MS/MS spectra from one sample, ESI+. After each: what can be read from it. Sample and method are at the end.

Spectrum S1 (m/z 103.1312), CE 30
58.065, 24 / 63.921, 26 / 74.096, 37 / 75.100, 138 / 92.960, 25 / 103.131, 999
Composition C6H16N+; not identified further. The selected precursor is its M+1 isotope peak. Observed at 0.5 min.

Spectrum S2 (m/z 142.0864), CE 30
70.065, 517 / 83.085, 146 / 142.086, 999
Ion C7H12NO2+, likely [M+H]+ of C7H11NO2; structure open. Estimated probability 0.88. The spectrum may be mixed. Observed at 0.5 min.
Peaks: 142.086 C7H12NO2+ (precursor); 83.085 C6H11+ loss of CHNO2; 70.065 C4H8N+ loss of C3H4O2

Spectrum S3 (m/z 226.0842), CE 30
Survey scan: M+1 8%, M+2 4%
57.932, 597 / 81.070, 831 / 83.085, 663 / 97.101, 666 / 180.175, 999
Ion C9H17KNO3+, likely [M+K]+ of C9H17NO3; structure open. Another ion of the same compound would help confirm this. Estimated probability 0.91. Observed at 0.5 min.
Peaks: 97.101 C7H13+; 83.085 C6H11+; 81.070 C6H9+

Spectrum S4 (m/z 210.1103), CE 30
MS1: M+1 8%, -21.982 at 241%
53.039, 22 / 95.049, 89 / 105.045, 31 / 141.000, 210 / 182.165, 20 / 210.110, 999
Composition C9H17NNaO3+; not identified further. Another ion of the same compound would help confirm this. Observed at 0.5 min.

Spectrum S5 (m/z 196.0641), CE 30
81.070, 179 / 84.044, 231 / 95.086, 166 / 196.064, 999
[M+H]+ of C6H13NO4S, probably MES, O=S(=O)(O)CCN1CCOCC1. This scan alone may not settle the call. Estimated probability 0.88. The spectrum may be mixed. Observed at 0.5 min.
Possible structures for C6H13NO4S [M+H]+ (probability): MES, O=S(=O)(O)CCN1CCOCC1: 0.88; not listed: 0.12
Peaks: 196.064 C6H14NO4S+ (precursor); 84.044 C4H6NO+; 81.070 C6H9+

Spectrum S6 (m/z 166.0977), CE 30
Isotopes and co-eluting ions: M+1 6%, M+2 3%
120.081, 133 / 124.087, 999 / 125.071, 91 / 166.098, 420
Ion C8H12N3O+, likely [M+H]+ of C8H11N3O; structure open. Estimated probability 0.86. Observed at 0.5 min.
Peaks: 166.098 C8H12N3O+ (precursor); 125.071 C6H9N2O+ loss of C2H3N; 124.087 C6H10N3+ loss of C2H2O

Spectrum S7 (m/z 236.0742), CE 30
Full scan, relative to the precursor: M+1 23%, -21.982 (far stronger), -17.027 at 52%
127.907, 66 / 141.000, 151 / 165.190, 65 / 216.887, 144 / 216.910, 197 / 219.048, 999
[M+NH4]+ of C12H10O2S, probably Diphenylsulfone, O=S(=O)(c1ccccc1)c1ccccc1. Estimated probability 0.78. Observed at 0.5 min.
Possible structures for C12H10O2S [M+NH4]+ (probability): Diphenylsulfone, O=S(=O)(c1ccccc1)c1ccccc1: 0.78; not listed: 0.22
Peaks: 219.048 C12H11O2S+ loss of NH3; 141.000 C6H5O2S+ loss of C6H9N

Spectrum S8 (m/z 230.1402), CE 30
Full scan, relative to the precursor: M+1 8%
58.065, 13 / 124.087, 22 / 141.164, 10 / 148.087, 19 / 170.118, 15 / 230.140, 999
Ion formula probably C12H16N5+. This scan alone may not settle the call. Estimated probability 0.81. Observed at 0.5 min.
Peaks: 230.140 C12H16N5+ (precursor); 148.087 C8H10N3+ loss of C4H6N2; 124.087 C6H10N3+; 58.065 C3H8N+

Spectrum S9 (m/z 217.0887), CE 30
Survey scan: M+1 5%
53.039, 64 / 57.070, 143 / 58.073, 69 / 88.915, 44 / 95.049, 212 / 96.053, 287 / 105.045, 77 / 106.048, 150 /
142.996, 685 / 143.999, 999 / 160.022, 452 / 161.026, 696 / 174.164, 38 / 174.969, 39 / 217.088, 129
Likely magnesium adduct ion: MgC4H16N3O4Na+. Estimated probability 0.55. Observed at 0.5 min.

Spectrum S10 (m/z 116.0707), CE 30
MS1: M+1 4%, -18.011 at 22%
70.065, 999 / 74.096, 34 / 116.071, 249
Likely Proline, O=C(O)C1CCCN1 or a close isomer (C5H9NO2, [M+H]+). Estimated probability 0.78. Observed at 0.5 min.
Possible structures for C5H9NO2 [M+H]+ (probability): Proline, O=C(O)C1CCCN1: 0.43; 2-(prop-1-enylamino)acetic acid, CC=CNCC(=O)O: 0.03; not listed: 0.54
Peaks: 116.071 C5H10NO2+ (precursor); 70.065 C4H8N+ loss of CH2O2

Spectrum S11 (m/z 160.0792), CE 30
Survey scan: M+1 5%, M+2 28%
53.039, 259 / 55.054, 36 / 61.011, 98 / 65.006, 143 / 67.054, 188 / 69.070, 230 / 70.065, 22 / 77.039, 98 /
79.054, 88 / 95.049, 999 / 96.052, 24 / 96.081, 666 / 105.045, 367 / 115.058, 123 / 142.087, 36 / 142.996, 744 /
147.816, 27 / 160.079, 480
Tentatively 6-methylsulfinylhexanenitrile, C[S+]([O-])CCCCCC#N or a related isomer (C7H13NOS, [M+H]+). Estimated probability 0.51. Observed at 0.5 min.
Possible structures for C7H13NOS [M+H]+ (probability): 6-methylsulfinylhexanenitrile, C[S+]([O-])CCCCCC#N: 0.37; 6-(methylthio)hexanenitrile oxide, CSCCCCCC#[N+][O-]: 0.07; not listed: 0.56
Peaks: 160.079 C7H14NOS+ (precursor); 115.058 C6H11S+ loss of CH3NO; 96.081 C6H10N+ loss of CH4OS; 95.049 C6H7O+ loss of CH7NS; 79.054 C6H7+ loss of CH7NOS; 77.039 C6H5+ loss of CH9NOS; 69.070 C5H9+ loss of C2H5NOS; 67.054 C5H7+ loss of C2H7NOS; 65.006 CH5OS+ loss of C6H9N; 61.011 C2H5S+ loss of C5H9NO; 53.039 C4H5+

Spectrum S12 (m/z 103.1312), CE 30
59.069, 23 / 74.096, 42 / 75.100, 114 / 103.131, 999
Composition C6H16N+; not identified further. The selected precursor is its M+1 isotope peak. Observed at 0.5 min.

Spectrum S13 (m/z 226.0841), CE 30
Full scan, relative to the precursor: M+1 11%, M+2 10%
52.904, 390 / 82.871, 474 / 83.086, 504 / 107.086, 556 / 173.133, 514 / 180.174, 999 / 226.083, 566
Composition C9H17KNO3+; not identified further. Another ion of the same compound would help confirm this. Observed at 0.6 min.

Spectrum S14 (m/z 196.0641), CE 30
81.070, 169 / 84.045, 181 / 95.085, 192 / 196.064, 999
Ion formula probably C6H14NO4S+. This scan alone may not settle the call. Estimated probability 0.87. The spectrum may be mixed. Observed at 0.6 min.
Peaks: 196.064 C6H14NO4S+ (precursor); 84.045 C4H6NO+; 81.070 C6H9+

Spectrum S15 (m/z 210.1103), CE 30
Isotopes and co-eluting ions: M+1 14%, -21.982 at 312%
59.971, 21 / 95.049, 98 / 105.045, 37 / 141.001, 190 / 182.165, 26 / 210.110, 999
Composition C9H17NNaO3+; not identified further. Another ion of the same compound would help confirm this. Observed at 0.6 min.

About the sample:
Organism or sample type: Arabidopsis thaliana
Instrument: Thermo Q Exactive HF hybrid Orbitrap
Run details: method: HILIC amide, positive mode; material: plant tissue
Dataset: Arabidopsis Nit1 knockout metabolomics
